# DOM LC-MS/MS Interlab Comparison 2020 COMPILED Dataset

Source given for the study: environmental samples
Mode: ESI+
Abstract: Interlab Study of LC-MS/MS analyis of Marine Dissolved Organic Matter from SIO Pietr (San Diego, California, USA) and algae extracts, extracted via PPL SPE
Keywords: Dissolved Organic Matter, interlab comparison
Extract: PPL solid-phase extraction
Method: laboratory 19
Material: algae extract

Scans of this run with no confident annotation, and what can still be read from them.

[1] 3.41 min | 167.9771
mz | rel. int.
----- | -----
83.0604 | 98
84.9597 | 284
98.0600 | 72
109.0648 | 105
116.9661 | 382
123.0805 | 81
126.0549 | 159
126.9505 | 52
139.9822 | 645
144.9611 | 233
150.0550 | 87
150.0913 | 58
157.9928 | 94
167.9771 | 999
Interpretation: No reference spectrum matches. No formula scored well. Neutral losses: CO to 139.9822.

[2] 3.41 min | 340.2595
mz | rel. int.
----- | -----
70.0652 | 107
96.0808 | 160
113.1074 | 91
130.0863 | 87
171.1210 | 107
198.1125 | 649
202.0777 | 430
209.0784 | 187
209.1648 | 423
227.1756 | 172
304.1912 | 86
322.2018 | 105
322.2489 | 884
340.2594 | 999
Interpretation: C18H34N3O3+; most likely C18H33N3O3 as [M+H]+. No structure assigned. (p = 0.82).
Peak assignments: 70.0652 C4H8N+; 96.0808 C6H10N+; 113.1074 C6H13N2+; 130.0863 C6H12NO2+; 198.1125 C10H16NO3+; 209.1648 C12H21N2O+; 227.1756 C12H23N2O2+; 322.2489 C18H32N3O2+; 340.2594 C18H34N3O3+ (precursor)

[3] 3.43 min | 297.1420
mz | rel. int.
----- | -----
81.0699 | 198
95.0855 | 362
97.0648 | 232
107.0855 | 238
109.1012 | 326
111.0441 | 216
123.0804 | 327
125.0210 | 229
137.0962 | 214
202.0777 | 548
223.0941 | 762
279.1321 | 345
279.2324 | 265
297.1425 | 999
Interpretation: C12H22N2NaO5+; most likely C12H22N2O5 as [M+Na]+. No structure assigned. Class: Carboxylic acids and derivatives. A better scan would help confirm this. (p = 0.91).
Peak assignments: 81.0699 C6H9+; 95.0855 C7H11+; 97.0648 C6H9O+; 107.0855 C8H11+; 109.1012 C8H13+; 111.0441 C6H7O2+; 125.0210 C4H6NaO3+; 223.0941 C10H16NaO4+; 279.1321 C12H20N2NaO4+; 297.1425 C12H22N2NaO5+ (precursor)

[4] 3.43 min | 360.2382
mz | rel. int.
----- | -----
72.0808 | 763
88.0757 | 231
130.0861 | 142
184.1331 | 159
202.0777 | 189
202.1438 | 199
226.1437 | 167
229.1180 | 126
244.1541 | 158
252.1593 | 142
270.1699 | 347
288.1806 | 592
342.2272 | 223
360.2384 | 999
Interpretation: C18H34NO6+; most likely C18H33NO6 as [M+H]+. No structure assigned. A better scan would help confirm this. (p = 0.80).
Peak assignments: 72.0808 C4H10N+; 88.0757 C4H10NO+; 130.0861 C6H12NO2+; 184.1331 C10H18NO2+; 202.1438 C10H20NO3+; 226.1437 C12H20NO3+; 244.1541 C12H22NO4+; 270.1699 C14H24NO4+; 288.1806 C14H26NO5+; 342.2272 C18H32NO5+; 360.2384 C18H34NO6+ (precursor)

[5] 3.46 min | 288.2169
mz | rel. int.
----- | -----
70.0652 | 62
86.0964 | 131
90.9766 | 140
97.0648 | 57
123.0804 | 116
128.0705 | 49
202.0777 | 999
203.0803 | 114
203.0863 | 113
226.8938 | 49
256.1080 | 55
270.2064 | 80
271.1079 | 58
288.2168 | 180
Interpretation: Ion formula probably C15H30NO4+. This spectrum alone may not be enough to confirm it. Much of the strong signal is not assigned to this ion.

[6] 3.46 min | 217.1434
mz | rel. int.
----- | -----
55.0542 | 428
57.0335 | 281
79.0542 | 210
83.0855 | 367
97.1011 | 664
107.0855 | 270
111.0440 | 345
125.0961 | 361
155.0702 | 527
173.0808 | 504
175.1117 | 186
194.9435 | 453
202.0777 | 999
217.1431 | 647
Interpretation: The ion is C11H21O4+. (p = 1.00).
Peak assignments: 55.0542 C4H7+; 57.0335 C3H5O+; 79.0542 C6H7+; 83.0855 C6H11+; 97.1011 C7H13+; 107.0855 C8H11+; 111.0440 C6H7O2+; 155.0702 C8H11O3+; 173.0808 C8H13O4+; 217.1431 C11H21O4+ (precursor)

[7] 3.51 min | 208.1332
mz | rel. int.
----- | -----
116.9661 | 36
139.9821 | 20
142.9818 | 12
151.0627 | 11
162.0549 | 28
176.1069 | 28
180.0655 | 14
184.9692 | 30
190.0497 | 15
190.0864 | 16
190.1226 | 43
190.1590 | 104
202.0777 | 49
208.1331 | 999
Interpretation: Ion formula probably C12H18NO2+.

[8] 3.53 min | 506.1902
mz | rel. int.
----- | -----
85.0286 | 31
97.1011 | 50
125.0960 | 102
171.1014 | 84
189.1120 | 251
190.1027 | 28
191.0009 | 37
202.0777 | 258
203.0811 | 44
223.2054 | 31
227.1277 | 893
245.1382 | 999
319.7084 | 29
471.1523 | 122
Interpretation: Tentatively the lipid SQMG 9:1;O2 (C18H32O13S, [M+NH4]+). (p = 0.55).
Peak assignments: 97.1011 C7H13+; 171.1014 C9H15O3+; 189.1120 C9H17O4+; 227.1277 C12H19O4+; 245.1382 C12H21O5+; 471.1523 C18H31O12S+

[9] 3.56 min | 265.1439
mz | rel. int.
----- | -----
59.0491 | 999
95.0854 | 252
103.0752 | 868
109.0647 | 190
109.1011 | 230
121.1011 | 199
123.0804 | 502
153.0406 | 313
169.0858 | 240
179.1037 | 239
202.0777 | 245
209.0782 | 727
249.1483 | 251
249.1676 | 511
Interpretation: Ion formula probably C15H21O4+. (p = 0.60).
Peak assignments: 59.0491 C3H7O+; 95.0854 C7H11+; 103.0752 C5H11O2+; 109.0647 C7H9O+; 109.1011 C8H13+; 169.0858 C9H13O3+

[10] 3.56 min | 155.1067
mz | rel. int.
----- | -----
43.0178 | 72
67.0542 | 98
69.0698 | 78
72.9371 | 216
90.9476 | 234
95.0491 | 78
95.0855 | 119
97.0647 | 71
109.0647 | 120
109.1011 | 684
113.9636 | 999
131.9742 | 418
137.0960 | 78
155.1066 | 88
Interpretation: C9H15O2+; most likely C9H14O2 as [M+H]+. No structure assigned. Much of the strong signal is not assigned to this ion.

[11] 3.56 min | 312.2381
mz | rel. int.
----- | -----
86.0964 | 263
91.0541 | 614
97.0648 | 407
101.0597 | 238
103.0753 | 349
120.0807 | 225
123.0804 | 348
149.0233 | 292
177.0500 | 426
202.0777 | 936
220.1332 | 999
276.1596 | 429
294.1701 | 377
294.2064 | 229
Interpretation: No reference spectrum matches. No formula scored well. By mass alone: 103.0753 C5H11O2+, 101.0597 C5H9O2+, 97.0648 C6H9O+, 91.0541 C7H7+, 86.0964 C5H12N+.

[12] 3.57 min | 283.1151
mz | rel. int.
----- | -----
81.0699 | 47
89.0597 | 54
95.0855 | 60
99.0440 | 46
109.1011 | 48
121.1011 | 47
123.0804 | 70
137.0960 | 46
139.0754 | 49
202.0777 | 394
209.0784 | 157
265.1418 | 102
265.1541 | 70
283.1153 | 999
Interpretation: Ion formula probably C12H20NaO6+. (p = 0.65).
Peak assignments: 81.0699 C6H9+; 89.0597 C4H9O2+; 95.0855 C7H11+; 99.0440 C5H7O2+; 109.1011 C8H13+; 139.0754 C8H11O2+; 209.0784 C9H14NaO4+; 283.1153 C12H20NaO6+ (precursor)

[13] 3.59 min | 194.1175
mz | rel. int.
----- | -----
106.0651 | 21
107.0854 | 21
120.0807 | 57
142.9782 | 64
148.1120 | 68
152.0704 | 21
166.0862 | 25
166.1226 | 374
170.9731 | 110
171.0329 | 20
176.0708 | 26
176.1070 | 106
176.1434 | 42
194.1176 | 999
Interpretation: C11H16NO2+; most likely C11H15NO2 as [M+H]+. No structure assigned. (p = 0.82).
Peak assignments: 106.0651 C7H8N+; 107.0854 C8H11+; 120.0807 C8H10N+; 148.1120 C10H14N+; 152.0704 C8H10NO2+; 166.0862 C9H12NO2+; 166.1226 C10H16NO+; 176.1070 C11H14NO+; 194.1176 C11H16NO2+ (precursor)

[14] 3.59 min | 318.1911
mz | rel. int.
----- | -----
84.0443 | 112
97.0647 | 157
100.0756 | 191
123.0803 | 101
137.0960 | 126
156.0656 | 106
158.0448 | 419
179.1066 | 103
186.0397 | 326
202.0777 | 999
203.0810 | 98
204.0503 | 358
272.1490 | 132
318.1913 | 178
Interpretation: Ion formula probably C15H28NO6+. This spectrum alone may not be enough to confirm it. (p = 0.78).
Peak assignments: 97.0647 C6H9O+; 156.0656 C7H10NO3+; 158.0448 C6H8NO4+; 204.0503 C7H10NO6+; 272.1490 C13H22NO5+; 318.1913 C15H28NO6+ (precursor)

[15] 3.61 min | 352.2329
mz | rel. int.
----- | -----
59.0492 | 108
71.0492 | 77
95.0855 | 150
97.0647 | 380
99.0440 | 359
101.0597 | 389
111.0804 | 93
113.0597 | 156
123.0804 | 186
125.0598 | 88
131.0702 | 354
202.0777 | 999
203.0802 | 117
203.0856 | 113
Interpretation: C16H34NO7+; most likely C16H30O7 as [M+NH4]+. No structure assigned. (p = 0.90).
Peak assignments: 59.0492 C3H7O+; 71.0492 C4H7O+; 95.0855 C7H11+; 97.0647 C6H9O+; 99.0440 C5H7O2+; 101.0597 C5H9O2+; 111.0804 C7H11O+; 113.0597 C6H9O2+; 125.0598 C7H9O2+; 131.0702 C6H11O3+
